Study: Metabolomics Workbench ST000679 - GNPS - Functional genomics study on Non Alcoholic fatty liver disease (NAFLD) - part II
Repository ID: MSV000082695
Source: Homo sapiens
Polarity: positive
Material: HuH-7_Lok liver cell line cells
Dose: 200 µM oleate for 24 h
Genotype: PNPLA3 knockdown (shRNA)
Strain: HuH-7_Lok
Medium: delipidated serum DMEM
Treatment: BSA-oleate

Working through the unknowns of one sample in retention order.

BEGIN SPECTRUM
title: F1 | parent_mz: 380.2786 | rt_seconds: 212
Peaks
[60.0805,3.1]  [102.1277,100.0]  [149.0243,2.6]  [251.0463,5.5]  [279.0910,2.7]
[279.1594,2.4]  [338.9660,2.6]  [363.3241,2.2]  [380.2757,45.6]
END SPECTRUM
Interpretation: Ranked ion formulas (unconfirmed): C22H38NO4+ (score 0.66, explains 55%). Top candidate: [M+H]+ of C22H37NO4. By mass alone: 102.1277 C6H16N+.

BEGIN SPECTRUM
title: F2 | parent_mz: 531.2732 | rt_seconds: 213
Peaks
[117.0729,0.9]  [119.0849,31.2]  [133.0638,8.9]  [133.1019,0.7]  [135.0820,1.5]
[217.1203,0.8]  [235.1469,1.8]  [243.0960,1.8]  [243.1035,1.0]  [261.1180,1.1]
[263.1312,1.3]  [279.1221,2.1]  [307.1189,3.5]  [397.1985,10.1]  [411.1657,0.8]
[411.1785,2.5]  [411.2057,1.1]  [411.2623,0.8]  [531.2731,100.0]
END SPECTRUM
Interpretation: Ranked ion formulas (unconfirmed): C25H43N2O8S+ (score 0.11, explains 90%). By mass alone: 119.0849 C9H11+.

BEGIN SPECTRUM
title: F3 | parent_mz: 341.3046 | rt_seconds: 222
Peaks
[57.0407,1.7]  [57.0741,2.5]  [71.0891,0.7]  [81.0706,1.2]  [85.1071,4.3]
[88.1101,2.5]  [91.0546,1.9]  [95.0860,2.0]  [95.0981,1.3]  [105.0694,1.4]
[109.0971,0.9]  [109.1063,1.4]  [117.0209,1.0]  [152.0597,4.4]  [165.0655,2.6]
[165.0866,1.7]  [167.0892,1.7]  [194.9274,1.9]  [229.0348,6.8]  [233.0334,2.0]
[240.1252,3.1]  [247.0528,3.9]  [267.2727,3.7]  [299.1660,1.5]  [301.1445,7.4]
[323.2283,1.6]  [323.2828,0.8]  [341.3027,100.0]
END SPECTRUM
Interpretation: Ion formula probably C21H41O3+.

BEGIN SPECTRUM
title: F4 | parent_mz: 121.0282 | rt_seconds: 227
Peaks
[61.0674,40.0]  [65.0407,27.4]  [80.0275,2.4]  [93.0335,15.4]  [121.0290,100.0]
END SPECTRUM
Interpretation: The ion is C7H5O2+.

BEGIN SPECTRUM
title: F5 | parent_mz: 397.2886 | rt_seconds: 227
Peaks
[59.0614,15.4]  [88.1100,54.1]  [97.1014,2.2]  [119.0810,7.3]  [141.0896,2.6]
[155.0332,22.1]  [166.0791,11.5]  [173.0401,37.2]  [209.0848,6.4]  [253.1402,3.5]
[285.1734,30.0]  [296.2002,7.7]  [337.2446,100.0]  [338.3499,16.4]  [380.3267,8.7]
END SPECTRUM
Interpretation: By mass alone: 119.0810 C4H11N2O2+, 59.0614 C2H7N2+.

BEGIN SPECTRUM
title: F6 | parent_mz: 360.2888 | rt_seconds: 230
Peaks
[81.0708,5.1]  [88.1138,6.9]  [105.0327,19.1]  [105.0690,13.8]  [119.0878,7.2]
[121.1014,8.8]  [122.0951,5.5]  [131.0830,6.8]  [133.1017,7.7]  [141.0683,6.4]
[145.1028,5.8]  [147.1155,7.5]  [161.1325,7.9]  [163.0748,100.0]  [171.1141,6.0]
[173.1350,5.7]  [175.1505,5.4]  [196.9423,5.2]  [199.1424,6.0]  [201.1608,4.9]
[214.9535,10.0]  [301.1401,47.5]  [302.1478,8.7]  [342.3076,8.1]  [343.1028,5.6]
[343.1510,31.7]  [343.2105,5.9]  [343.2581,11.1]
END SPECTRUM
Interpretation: Ion formula probably C23H38NO2+. This scan alone may not settle the call.
Annotated peaks: 163.0748: C10H11O2+ loss of C13H27N; 161.1325: C12H17+ loss of C11H21NO2; 133.1017: C10H13+; 121.1014: C9H13+; 105.0690: C8H9+; 105.0327: C7H5O+; 81.0708: C6H9+

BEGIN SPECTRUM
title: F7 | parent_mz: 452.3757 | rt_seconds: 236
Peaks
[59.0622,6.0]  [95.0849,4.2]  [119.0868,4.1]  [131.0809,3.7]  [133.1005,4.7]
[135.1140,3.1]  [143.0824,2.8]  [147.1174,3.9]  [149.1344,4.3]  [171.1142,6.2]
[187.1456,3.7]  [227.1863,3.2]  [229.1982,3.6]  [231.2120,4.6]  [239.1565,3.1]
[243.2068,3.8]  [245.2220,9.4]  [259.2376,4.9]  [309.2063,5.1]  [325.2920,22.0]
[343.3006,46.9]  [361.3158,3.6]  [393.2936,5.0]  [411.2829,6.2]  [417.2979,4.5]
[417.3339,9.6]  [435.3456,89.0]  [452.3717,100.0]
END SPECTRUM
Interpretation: Probably MG 24:4, C27H46O4, as [M+NH4]+.
Annotated peaks: 452.3717: precursor; 435.3456: C27H47O4+ loss of NH3; 417.3339: C27H45O3+ loss of H2O + NH3; 343.3006: C24H39O+ loss of C3H11NO3; 309.2063: C18H29O4+ loss of C9H21N; 231.2120: C17H27+; 147.1174: C11H15+; 133.1005: C10H13+; 95.0849: C7H11+

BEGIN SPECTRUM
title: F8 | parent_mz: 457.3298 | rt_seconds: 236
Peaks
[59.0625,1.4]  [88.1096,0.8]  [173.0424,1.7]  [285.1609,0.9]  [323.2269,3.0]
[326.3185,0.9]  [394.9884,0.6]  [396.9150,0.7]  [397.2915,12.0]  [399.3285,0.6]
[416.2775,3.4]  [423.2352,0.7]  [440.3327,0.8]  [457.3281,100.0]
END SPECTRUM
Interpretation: The ion is C27H46NaO4+. This ion alone may not settle the call.

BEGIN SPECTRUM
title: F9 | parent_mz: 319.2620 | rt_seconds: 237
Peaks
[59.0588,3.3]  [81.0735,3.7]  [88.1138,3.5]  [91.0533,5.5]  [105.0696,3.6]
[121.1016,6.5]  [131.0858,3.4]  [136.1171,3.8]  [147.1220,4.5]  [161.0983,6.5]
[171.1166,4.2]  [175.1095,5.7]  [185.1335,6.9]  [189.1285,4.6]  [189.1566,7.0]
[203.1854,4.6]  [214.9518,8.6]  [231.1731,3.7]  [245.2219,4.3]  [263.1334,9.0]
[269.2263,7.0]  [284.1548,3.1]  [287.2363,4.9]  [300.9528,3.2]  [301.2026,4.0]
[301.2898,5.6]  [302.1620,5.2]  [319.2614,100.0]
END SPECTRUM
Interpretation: Ion formula probably C21H35O2+.

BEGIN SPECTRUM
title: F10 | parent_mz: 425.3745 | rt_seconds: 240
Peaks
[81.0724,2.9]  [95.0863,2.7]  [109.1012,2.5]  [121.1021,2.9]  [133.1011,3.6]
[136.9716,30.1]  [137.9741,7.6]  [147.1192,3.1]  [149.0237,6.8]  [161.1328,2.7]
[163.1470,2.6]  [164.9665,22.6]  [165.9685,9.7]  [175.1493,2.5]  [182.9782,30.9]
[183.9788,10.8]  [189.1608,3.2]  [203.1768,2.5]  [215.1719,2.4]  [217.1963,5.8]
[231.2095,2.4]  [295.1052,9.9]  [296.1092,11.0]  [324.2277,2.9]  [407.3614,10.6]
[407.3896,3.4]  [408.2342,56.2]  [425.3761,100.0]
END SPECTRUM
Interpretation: Ion formula probably C30H49O+. This scan alone may not settle the call. Some main peaks are unassigned, so the spectrum may be mixed.

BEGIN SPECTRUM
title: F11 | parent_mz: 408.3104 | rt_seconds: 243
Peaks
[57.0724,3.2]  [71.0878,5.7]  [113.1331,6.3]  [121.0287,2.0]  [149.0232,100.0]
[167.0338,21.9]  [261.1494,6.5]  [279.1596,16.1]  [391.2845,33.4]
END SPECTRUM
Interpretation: C24H42NO4+; most likely C24H38O4 as [M+NH4]+. No structure assigned.
Annotated peaks: 391.2845: C24H39O4+ loss of NH3; 279.1596: C16H23O4+ loss of C8H19N; 167.0338: C8H7O4+; 149.0232: C8H5O3+; 113.1331: C8H17+
Possible structures for C24H38O4 [M+NH4]+ (probability): 0.30 Bis(2-ethylhexyl) terephthalate, CCCCC(CC)COC(=O)c1ccc(C(=O)OCC(CC)CCCC)cc1; 0.09 bis(2-ethylhexyl) benzene-1,3-dicarboxylate, CCCCC(CC)COC(=O)c1cccc(C(=O)OCC(CC)CCCC)c1; 0.06 dioctyl benzene-1,4-dicarboxylate, CCCCCCCCOC(=O)c1ccc(C(=O)OCCCCCCCC)cc1; 0.04 bis(6-methylheptyl) benzene-1,3-dicarboxylate, CC(C)CCCCCOC(=O)c1cccc(C(=O)OCCCCCC(C)C)c1; 0.04 dioctyl benzene-1,3-dicarboxylate, CCCCCCCCOC(=O)c1cccc(C(=O)OCCCCCCCC)c1; 0.47 other

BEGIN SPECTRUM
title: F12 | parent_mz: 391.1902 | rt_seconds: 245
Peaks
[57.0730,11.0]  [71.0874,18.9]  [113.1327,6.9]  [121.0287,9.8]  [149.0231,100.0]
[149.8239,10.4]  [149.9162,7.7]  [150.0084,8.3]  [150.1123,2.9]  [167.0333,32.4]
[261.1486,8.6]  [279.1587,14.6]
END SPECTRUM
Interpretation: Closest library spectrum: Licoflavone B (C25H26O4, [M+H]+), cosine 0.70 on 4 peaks; too weak to name it. Ranked ion formulas (unconfirmed): C25H27O4+ (score 0.58, explains 62%). Top candidate: [M+H]+ of C25H26O4. If C25H27O4+: fragment formulas: 261.1486 C16H21O3+, 167.0333 C8H7O4+, 149.0231 C8H5O3+, 121.0287 C7H5O2+, 113.1327 C8H17+.

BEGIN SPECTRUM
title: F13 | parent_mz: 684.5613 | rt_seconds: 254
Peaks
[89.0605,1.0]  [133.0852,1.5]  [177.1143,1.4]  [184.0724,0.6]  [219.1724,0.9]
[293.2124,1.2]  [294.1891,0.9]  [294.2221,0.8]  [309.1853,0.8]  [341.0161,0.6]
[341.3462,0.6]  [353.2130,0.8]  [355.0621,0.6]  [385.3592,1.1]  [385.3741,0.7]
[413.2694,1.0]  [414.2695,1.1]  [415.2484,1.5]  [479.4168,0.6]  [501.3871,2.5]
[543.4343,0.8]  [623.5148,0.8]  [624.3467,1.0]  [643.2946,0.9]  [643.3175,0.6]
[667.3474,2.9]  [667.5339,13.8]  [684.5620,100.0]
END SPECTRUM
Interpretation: C36H78NO10+; most likely C36H74O10 as [M+NH4]+. No structure assigned. This scan alone may not settle the call.
Annotated peaks: 684.5620: precursor; 667.5339: C36H75O10+ loss of NH3; 414.2695: C18H40NO9+; 294.2221: C21H28N+; 293.2124: C18H29O3+
Possible structures for C36H74O10 [M+NH4]+ (probability): 0.39 CCCCCCCCCCCCCCCCCCOCCOCCOCCOCCOCCOCCOCCOCCOCCO; 0.61 other

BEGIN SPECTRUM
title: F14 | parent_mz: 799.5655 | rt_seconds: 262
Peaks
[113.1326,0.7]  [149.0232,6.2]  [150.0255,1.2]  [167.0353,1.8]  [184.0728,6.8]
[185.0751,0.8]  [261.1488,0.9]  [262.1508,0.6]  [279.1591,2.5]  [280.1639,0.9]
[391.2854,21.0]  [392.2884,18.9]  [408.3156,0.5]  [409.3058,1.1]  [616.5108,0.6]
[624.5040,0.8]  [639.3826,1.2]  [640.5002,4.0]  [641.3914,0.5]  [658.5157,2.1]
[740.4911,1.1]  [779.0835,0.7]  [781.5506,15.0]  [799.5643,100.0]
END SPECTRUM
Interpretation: Tentatively the lipid PC 36:4;O (C44H80NO9P, [M+H]+). The selected precursor is its M+1 isotope peak.

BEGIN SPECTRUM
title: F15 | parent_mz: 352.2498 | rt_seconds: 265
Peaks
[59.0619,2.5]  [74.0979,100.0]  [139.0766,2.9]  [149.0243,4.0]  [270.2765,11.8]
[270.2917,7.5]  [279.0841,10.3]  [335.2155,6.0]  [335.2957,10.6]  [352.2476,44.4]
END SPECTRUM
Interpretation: Ion formula probably C20H34NO4+. This scan alone may not settle the call.

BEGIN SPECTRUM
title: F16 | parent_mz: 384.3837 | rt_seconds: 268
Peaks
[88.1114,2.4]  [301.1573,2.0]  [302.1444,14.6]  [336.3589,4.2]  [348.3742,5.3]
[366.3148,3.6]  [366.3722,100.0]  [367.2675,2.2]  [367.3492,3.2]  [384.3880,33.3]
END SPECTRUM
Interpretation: Ranked ion formulas (unconfirmed): C24H50NO2+ (score 0.96, explains 39%). Top candidate: [M+H]+ of C24H49NO2. Neutral losses: H2O to 366.3722.

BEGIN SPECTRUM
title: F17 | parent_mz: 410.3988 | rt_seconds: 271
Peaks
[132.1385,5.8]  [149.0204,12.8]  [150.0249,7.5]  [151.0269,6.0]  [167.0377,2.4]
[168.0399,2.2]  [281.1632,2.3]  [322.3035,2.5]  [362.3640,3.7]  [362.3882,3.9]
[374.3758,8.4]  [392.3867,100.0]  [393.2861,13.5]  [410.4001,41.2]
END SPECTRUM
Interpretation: Tentatively the lipid SPB 26:2;O2 (C26H51NO2, [M+H]+).
Annotated peaks: 410.4001: precursor; 392.3867: C26H50NO+ loss of H2O; 132.1385: C7H18NO+

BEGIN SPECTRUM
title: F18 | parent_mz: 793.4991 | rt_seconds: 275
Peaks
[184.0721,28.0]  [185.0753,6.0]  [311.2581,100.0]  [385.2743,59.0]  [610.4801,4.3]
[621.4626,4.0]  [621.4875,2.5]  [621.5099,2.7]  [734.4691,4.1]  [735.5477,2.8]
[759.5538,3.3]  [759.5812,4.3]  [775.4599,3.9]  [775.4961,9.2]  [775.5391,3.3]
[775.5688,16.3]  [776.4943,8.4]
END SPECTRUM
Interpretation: Ion formula probably C44H74O10P+.
Annotated peaks: 775.4961: C44H72O9P+ loss of H2O; 621.4626: C37H66O5P+ loss of C7H8O5; 385.2743: C25H37O3+; 311.2581: C19H35O3+; 184.0721: C9H12O4+•

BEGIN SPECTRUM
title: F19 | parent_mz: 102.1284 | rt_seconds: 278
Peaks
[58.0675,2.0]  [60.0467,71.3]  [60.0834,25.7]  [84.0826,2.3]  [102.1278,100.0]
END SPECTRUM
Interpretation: Ion formula probably C6H16N+.
